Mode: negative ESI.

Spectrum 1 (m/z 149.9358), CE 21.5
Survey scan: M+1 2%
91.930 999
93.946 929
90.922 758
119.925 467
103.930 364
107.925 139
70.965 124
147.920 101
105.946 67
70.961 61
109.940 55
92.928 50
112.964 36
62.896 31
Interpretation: Likely inorganic or metal-containing ion. (p = 0.80). Eluted at 1293 s.

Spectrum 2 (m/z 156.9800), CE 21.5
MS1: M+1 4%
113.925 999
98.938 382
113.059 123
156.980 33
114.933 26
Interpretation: Likely inorganic or metal-containing ion. (p = 0.80). Eluted at 1293 s.

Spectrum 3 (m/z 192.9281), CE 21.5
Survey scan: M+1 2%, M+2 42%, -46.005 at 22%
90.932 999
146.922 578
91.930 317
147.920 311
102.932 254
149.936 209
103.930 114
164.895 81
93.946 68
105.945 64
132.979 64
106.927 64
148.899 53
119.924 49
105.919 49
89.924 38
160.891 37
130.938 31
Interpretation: Likely inorganic or metal-containing ion. (p = 0.80). Eluted at 1293 s.

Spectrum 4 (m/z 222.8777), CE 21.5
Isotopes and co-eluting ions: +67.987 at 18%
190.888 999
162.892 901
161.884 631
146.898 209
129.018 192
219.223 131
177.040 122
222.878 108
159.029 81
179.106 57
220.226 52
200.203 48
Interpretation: Likely inorganic or metal-containing ion. (p = 0.80). Eluted at 1293 s.

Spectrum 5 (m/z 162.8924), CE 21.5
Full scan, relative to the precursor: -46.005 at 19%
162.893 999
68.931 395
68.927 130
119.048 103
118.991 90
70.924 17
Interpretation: Likely inorganic or metal-containing ion. (p = 0.65). Eluted at 1294 s.

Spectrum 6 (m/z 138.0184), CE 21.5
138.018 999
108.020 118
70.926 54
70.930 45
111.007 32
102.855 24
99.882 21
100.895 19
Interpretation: Precursor loses HCN to 111.007. No confident formula. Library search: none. Eluted at 1294 s.

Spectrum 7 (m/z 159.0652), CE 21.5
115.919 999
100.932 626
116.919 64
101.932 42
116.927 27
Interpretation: Likely inorganic or metal-containing ion. (p = 0.80) The spectrum may be mixed. Eluted at 1294 s.

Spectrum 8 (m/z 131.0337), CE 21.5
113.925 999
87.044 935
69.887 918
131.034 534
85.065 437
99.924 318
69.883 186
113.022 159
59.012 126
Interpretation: Precursor loses CO2 to 87.044. No confident formula. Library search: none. The spectrum may be mixed. Eluted at 1295 s.

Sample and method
Organism or sample type: Solanum lycopersicum
Instrument: Thermo Q Exactive Plus Orbitrap
Sample: treatment: control (no waterlogging); material: roots; method: C30 reversed phase, negative mode; strain: Moneymaker; extract: isopropanol/chloroform/methanol lipid extraction
Data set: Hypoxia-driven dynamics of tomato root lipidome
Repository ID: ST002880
